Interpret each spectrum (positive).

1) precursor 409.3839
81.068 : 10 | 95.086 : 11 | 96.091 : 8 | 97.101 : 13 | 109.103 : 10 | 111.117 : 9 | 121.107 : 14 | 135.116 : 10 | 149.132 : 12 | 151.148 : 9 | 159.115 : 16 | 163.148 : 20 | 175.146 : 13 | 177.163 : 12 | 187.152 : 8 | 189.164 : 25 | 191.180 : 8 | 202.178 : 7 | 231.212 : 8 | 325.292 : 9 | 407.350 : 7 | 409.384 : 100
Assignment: Composition C30H49+; not identified further. tR 554 s.

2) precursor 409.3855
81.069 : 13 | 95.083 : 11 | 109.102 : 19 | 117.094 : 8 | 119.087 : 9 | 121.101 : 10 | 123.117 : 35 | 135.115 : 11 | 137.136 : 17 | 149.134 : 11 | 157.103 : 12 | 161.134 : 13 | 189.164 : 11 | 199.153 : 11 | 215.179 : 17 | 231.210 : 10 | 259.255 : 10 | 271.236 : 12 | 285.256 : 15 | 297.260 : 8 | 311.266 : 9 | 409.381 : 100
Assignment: Small ions: 123.117 C9H15+, 121.101 C9H13+, 109.102 C8H13+, 81.069 C6H9+. tR 555 s.

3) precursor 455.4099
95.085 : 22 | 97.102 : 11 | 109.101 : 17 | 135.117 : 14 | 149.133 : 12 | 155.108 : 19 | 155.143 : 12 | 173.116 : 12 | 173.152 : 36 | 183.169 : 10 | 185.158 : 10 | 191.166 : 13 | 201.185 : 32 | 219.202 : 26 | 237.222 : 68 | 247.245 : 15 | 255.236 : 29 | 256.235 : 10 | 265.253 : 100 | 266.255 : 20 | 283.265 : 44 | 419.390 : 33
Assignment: Best ion formula, uncertain: C28H55O4+. This scan alone may not settle the call. tR 550 s.
Fragment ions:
- 419.390 C28H51O2+ loss of 2 H2O
- 283.265 C18H35O2+
- 265.253 C18H33O+
- 237.222 C16H29O+
- 201.185 C12H25O2+
- 191.166 C10H23O3+
- 155.143 C10H19O+
- 155.108 C9H15O2+
- 149.133 C11H17+
- 135.117 C10H15+
- 109.101 C8H13+
- 97.102 C7H13+
- 95.085 C7H11+

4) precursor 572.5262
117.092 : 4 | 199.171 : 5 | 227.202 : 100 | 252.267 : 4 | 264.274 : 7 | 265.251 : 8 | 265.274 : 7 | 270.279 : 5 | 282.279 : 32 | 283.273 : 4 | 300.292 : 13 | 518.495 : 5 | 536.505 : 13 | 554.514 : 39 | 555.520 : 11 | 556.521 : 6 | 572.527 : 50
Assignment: Ion C34H70NO5+, likely [M+H]+ of C34H69NO5; structure open. tR 553 s.
Fragment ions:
- 572.527 precursor
- 554.514 C34H68NO4+ loss of H2O
- 536.505 C34H66NO3+ loss of 2 H2O
- 518.495 C34H64NO2+ loss of 3 H2O
- 282.279 C18H36NO+
- 270.279 C17H36NO+
- 227.202 C14H27O2+
- 117.092 C6H13O2+

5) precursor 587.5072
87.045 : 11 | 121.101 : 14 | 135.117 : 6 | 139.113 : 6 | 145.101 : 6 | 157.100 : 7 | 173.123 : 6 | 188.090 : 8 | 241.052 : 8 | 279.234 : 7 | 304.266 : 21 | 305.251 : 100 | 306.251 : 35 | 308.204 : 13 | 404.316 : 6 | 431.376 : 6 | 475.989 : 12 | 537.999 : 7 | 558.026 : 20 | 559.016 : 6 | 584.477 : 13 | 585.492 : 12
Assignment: Best ion formula, uncertain: C38H67O4+. This scan alone may not settle the call. Much of the strong signal is not assigned to this ion. tR 549 s.

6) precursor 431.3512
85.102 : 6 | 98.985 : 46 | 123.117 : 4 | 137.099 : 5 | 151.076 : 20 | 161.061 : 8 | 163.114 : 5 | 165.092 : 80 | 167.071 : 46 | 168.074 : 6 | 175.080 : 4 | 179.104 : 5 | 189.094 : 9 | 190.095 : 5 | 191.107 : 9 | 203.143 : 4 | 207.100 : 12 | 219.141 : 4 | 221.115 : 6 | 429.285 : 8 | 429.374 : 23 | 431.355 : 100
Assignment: Best ion formula, uncertain: C28H47O3+. This scan alone may not settle the call. tR 554 s.
Fragment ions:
- 431.355 precursor
- 203.143 C14H19O+
- 191.107 C12H15O2+
- 167.071 C9H11O3+
- 165.092 C10H13O2+
- 151.076 C9H11O2+
- 123.117 C9H15+

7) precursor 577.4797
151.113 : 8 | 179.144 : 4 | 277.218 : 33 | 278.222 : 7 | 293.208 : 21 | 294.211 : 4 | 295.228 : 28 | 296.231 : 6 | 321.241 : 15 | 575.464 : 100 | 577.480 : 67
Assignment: Best ion formula, uncertain: C34H66NaO5+. tR 548 s.

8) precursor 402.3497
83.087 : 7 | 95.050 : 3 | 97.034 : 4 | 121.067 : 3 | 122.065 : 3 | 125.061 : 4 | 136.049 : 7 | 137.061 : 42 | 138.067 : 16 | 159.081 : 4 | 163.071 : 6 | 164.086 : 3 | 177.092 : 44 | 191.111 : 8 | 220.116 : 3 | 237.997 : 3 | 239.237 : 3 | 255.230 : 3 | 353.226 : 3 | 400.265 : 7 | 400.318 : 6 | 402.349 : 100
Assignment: Small ions: 137.061 C8H9O2+, 95.050 C6H7O+. tR 553 s.

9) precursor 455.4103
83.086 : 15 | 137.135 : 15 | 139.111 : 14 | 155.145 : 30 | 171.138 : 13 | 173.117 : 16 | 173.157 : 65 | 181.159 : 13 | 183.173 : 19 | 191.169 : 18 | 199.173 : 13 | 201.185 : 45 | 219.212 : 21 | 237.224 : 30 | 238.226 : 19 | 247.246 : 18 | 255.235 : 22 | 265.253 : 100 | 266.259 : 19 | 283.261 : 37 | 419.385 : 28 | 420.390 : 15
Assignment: Best ion formula, uncertain: C28H55O4+. This scan alone may not settle the call. tR 549 s.

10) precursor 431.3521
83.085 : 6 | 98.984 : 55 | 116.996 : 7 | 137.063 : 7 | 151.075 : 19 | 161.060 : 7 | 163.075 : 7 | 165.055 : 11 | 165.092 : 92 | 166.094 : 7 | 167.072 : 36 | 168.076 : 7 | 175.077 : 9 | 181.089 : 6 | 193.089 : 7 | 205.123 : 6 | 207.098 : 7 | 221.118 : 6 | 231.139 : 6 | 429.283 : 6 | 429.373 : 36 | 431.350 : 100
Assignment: Unassigned. tR 554 s.

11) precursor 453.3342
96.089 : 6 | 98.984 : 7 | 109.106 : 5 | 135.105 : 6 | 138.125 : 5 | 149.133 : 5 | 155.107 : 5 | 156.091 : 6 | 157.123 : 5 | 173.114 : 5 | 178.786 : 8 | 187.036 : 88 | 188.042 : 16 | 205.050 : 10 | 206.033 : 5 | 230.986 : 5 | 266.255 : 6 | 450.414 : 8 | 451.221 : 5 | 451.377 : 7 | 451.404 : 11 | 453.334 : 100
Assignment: Best ion formula, uncertain: C28H46NaO3+. Another ion of the same compound would help confirm this. tR 556 s.
Fragment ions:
- 453.334 precursor
- 187.036 C9H8NaO3+
- 157.123 C9H17O2+
- 155.107 C9H15O2+
- 149.133 C11H17+

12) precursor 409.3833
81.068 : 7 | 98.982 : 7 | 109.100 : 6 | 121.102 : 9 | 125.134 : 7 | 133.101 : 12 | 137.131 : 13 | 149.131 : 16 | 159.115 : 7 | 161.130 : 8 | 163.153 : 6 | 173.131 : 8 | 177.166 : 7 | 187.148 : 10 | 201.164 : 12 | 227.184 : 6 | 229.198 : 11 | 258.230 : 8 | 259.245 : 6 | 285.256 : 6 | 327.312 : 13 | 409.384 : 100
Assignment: Composition C30H49+; not identified further. This scan alone may not settle the call. tR 552 s.

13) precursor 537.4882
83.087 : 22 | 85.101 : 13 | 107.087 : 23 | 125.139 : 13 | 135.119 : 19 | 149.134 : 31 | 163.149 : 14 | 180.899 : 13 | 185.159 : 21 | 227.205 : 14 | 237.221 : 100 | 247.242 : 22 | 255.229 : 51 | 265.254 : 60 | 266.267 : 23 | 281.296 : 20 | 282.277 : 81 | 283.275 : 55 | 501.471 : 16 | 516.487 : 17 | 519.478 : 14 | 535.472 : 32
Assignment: Composition C34H65O4+; not identified further. Much of the strong signal is not assigned to this ion. tR 546 s.

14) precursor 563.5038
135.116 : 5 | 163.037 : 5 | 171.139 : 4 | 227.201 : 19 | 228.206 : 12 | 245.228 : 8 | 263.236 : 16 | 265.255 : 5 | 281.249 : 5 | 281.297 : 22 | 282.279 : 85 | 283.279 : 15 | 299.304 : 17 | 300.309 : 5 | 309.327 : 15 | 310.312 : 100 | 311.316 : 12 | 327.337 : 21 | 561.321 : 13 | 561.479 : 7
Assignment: Best ion formula, uncertain: C36H67O4+. Another ion of the same compound would help confirm this. Much of the strong signal is not assigned to this ion. tR 556 s.

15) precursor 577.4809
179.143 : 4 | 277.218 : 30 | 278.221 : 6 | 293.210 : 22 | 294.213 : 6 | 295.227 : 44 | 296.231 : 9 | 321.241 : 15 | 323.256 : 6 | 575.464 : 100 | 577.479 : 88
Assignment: Best ion formula, uncertain: C34H66NaO5+. tR 547 s.
Fragment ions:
- 577.479 precursor
- 323.256 C18H36NaO3+
- 321.241 C18H34NaO3+
- 295.227 C18H31O3+
- 293.210 C16H30NaO3+
- 277.218 C18H29O2+
- 179.143 C12H19O+

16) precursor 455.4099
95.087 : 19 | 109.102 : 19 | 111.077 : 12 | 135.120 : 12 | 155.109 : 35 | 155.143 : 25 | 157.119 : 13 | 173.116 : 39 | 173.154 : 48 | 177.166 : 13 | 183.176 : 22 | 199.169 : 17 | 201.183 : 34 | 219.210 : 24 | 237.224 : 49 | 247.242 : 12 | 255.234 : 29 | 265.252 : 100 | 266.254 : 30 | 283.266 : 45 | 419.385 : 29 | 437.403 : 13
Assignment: Best ion formula, uncertain: C28H55O4+. This scan alone may not settle the call. tR 552 s.

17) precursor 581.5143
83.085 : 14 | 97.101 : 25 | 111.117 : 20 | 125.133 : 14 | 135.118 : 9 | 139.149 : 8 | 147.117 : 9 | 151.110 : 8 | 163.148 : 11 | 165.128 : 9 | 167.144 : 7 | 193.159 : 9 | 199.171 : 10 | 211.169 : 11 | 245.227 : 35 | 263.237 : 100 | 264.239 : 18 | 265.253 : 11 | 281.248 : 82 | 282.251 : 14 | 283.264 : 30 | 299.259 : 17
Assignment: Tentatively 12-[(Z,12R)-12-hydroxyoctadec-9-enoyl]oxyoctadecanoic acid, CCCCCCC(O)CC=CCCCCCCCC(=O)OC(CCCCCC)CCCCCCCCCCC(=O)O or a related isomer (C36H68O5, [M+H]+). tR 556 s.
Fragment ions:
- 299.259 C18H35O3+
- 283.264 C18H35O2+
- 281.248 C18H33O2+
- 265.253 C18H33O+
- 263.237 C18H31O+
- 245.227 C18H29+
- 211.169 C13H23O2+
- 199.171 C12H23O2+
- 193.159 C13H21O+
- 167.144 C11H19O+
- 165.128 C11H17O+
- 163.148 C12H19+
- 147.117 C11H15+
- 139.149 C10H19+
- 125.133 C9H17+
- 111.117 C8H15+
- 97.101 C7H13+
- 83.085 C6H11+
Possible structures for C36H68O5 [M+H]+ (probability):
- 12-[(Z,12R)-12-hydroxyoctadec-9-enoyl]oxyoctadecanoic acid, CCCCCCC(O)CC=CCCCCCCCC(=O)OC(CCCCCC)CCCCCCCCCCC(=O)O (0.24)
- none of these (0.76)

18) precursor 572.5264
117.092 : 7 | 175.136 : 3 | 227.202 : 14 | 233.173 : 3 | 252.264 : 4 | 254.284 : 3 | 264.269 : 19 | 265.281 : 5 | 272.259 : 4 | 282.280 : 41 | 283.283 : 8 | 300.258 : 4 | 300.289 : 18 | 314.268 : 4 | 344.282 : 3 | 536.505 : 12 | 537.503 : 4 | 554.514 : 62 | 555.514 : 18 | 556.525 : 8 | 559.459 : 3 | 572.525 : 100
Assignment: Ion C34H70NO5+, likely [M+H]+ of C34H69NO5; structure open. tR 552 s.
Fragment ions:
- 572.525 precursor
- 554.514 C34H68NO4+ loss of H2O
- 536.505 C34H66NO3+ loss of 2 H2O
- 344.282 C19H38NO4+
- 300.289 C18H38NO2+
- 282.280 C18H36NO+
- 272.259 C16H34NO2+
- 264.269 C18H34N+
- 254.284 C17H36N+
- 117.092 C6H13O2+

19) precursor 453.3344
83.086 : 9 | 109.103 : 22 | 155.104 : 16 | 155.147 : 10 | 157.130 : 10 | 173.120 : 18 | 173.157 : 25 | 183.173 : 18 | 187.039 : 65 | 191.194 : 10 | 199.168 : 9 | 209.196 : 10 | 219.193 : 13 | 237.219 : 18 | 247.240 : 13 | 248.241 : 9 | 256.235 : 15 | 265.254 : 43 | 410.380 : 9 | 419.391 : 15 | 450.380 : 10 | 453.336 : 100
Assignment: Best ion formula, uncertain: C28H46NaO3+. tR 554 s.

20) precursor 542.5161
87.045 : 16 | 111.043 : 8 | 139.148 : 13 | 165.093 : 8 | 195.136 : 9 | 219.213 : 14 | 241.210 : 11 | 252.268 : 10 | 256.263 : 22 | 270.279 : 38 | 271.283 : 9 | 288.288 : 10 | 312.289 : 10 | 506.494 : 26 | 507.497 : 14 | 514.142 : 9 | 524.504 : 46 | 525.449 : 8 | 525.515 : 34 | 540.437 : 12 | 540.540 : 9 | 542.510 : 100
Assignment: Mass differences fit 2 H2O to 506.494. Small ions: 139.148 C10H19+, 87.045 C4H7O2+. tR 546 s.

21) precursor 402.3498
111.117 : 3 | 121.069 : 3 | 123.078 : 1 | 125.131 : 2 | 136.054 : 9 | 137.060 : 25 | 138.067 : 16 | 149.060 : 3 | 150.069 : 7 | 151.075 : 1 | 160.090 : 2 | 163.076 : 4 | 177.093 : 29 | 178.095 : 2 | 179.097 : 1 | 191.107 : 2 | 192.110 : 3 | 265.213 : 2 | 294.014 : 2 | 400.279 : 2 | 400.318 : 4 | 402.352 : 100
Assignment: Small ions: 111.117 C8H15+. Tentative formulas, best first: C23H49NO2P+ (score 0.12, explains 56%). tR 551 s.

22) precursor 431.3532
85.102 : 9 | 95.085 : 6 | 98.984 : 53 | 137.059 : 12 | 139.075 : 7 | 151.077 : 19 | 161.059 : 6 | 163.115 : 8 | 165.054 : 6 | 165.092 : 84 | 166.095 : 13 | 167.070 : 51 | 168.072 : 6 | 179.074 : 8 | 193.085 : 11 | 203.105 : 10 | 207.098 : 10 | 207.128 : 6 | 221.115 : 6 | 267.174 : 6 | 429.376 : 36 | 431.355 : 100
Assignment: Best ion formula, uncertain: C28H47O3+. This scan alone may not settle the call. tR 555 s.
Fragment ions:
- 431.355 precursor
- 167.070 C9H11O3+
- 165.092 C10H13O2+
- 139.075 C8H11O2+
- 137.059 C8H9O2+
- 95.085 C7H11+
- 85.102 C6H13+

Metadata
Source: Homo sapiens
Mass spectrometer: maXis impact HD
Method: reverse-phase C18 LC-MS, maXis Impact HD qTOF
Material: stool (fecal swab)
Extract: 90% ethanol-water
Study: American Gut Phase 1 - Metabolomics
